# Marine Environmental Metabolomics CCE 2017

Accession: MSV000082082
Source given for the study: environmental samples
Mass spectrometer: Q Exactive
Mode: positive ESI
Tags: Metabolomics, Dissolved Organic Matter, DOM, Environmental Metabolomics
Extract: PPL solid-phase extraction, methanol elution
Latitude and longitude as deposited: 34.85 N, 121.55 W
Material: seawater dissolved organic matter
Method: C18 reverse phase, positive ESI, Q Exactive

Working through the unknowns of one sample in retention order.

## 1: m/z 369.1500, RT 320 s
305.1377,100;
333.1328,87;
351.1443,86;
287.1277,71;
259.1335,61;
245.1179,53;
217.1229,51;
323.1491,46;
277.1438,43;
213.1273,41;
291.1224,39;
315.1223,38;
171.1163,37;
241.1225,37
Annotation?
Small ions: 171.1163 C13H15+.

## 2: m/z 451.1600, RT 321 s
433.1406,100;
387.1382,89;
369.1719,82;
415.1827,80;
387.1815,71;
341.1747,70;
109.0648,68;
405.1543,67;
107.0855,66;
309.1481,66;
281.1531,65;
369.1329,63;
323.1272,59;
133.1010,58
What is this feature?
Ion formula probably C22H27O10+.
Peaks: 405.1543 C21H25O8+ (loss of CH2O2); 369.1329 C21H21O6+ (loss of CH6O4); 323.1272 C20H19O4+; 309.1481 C20H21O3+; 281.1531 C19H21O2+; 133.1010 C10H13+; 109.0648 C7H9O+; 107.0855 C8H11+

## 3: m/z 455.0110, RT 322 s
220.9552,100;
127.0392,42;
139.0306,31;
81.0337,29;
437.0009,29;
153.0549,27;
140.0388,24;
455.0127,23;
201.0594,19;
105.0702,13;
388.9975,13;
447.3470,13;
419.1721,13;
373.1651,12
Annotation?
Neutral losses: H2O to 437.0009. Small ions: 153.0549 C8H9O3+, 127.0392 C6H7O3+, 105.0702 C8H9+, 81.0337 C5H5O+.

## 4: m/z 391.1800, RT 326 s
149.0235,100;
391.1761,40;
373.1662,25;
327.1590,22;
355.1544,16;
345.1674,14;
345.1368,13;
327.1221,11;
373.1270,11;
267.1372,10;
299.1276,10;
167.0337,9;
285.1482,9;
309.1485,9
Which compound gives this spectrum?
No annotation.

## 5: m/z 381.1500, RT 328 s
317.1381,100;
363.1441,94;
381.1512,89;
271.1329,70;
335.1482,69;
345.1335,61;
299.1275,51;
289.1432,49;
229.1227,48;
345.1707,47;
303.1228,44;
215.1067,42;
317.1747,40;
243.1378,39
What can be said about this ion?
No annotation.

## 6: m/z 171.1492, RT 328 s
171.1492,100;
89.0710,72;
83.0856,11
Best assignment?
Ion C9H19N2O+, likely [M+H]+ of C9H18N2O; structure open.
Peaks: 171.1492 C9H19N2O+ (precursor); 89.0710 C3H9N2O+ (loss of C6H10); 83.0856 C6H11+ (loss of C3H8N2O)
Ranked candidates for C9H18N2O [M+H]+: 8% 2-amino-N-cyclohexylpropanamide, CC(N)C(=O)NC1CCCCC1; 4% 2-(methylamino)-N-(1-methylcyclopentyl)acetamide, CNCC(=O)NC1(C)CCCC1; 4% 1-Cyclohexyl-3-ethylurea, CCNC(=O)NC1CCCCC1; 84% not listed

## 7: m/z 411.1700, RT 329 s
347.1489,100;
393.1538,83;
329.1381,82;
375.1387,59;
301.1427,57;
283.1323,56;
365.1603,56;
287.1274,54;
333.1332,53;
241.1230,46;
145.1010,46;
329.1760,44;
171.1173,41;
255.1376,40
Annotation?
Probably not a sample metabolite as such: calcium adduct ion, CaC16H34NO6Cl+. This scan alone may not settle the call.

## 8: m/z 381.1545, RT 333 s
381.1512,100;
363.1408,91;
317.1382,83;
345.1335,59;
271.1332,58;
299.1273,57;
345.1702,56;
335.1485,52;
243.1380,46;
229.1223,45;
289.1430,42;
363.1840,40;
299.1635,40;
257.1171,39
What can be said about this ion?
Neutral losses: 2 H2O to 345.1335, CH2O2 to 335.1485, CH2O2 + H2O to 317.1382.

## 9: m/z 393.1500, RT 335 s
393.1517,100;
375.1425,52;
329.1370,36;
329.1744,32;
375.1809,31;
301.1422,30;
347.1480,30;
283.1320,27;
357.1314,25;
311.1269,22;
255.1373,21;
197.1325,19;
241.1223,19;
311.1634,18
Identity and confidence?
Probably not a sample metabolite as such: calcium adduct ion, CaC15H31NO6S+.

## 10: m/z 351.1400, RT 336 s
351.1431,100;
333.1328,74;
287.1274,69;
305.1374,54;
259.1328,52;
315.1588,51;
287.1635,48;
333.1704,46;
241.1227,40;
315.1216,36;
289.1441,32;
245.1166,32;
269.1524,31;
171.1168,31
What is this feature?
Small ions: 171.1168 C13H15+.

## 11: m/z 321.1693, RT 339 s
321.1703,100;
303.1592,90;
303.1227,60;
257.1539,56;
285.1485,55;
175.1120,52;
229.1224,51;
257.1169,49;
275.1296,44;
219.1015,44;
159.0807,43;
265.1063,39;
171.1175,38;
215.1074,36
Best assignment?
Ion C18H25O5+, likely [M+H]+ of C18H24O5; structure open.
Peaks: 321.1703 C18H25O5+ (precursor); 303.1592 C18H23O4+ (loss of H2O); 285.1485 C18H21O3+ (loss of 2 H2O); 265.1063 C14H17O5+ (loss of C4H8); 257.1539 C17H21O2+ (loss of CH2O2 + H2O); 257.1169 C16H17O3+ (loss of C2H8O2); 229.1224 C15H17O2+ (loss of C3H8O3); 219.1015 C13H15O3+; 215.1074 C14H15O2+; 175.1120 C12H15O+; 171.1175 C13H15+; 159.0807 C11H11O+

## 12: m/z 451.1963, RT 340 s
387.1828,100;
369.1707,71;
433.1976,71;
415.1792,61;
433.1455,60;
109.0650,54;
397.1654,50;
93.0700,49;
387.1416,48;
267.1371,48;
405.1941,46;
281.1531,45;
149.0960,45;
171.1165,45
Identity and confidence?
Ion C23H31O9+, likely [M+H]+ of C23H30O9; structure open. This scan alone may not settle the call.
Peaks: 397.1654 C23H25O6+ (loss of 3 H2O); 369.1707 C22H25O5+ (loss of CH6O4); 281.1531 C19H21O2+; 267.1371 C18H19O2+; 171.1165 C13H15+; 149.0960 C10H13O+; 109.0650 C7H9O+; 93.0700 C7H9+

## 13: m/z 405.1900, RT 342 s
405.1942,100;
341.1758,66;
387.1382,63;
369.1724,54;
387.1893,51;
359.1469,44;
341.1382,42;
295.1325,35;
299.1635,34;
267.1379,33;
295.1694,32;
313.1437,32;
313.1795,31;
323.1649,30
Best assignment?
Ion C22H29O7+, likely [M+H]+ of C22H28O7; structure open.
Peaks: 405.1942 C22H29O7+ (precursor); 341.1758 C21H25O4+ (loss of CH2O2 + H2O); 341.1382 C20H21O5+ (loss of C2H8O2); 323.1649 C21H23O3+ (loss of CH6O4); 313.1795 C20H25O3+ (loss of C2H4O4); 313.1437 C19H21O4+ (loss of C3H8O3); 299.1635 C19H23O3+; 295.1694 C20H23O2+; 295.1325 C19H19O3+; 267.1379 C18H19O2+

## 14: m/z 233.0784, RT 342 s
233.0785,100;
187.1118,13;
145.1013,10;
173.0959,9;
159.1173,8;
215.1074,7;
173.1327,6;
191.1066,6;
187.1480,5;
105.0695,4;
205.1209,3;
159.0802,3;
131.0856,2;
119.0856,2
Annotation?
Ion C11H14NaO4+, likely [M+Na]+ of C11H14O4; structure open.

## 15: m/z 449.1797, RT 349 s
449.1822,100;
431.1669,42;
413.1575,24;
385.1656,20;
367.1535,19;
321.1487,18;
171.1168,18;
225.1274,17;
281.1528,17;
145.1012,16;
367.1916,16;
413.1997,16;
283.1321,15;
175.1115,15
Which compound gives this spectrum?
Ion formula probably C23H29O9+.
Peaks: 449.1822 C23H29O9+ (precursor); 385.1656 C22H25O6+ (loss of CH2O2 + H2O); 367.1535 C22H23O5+ (loss of CH6O4); 321.1487 C21H21O3+; 283.1321 C18H19O3+; 281.1528 C19H21O2+; 225.1274 C16H17O+; 175.1115 C12H15O+; 171.1168 C13H15+; 145.1012 C11H13+
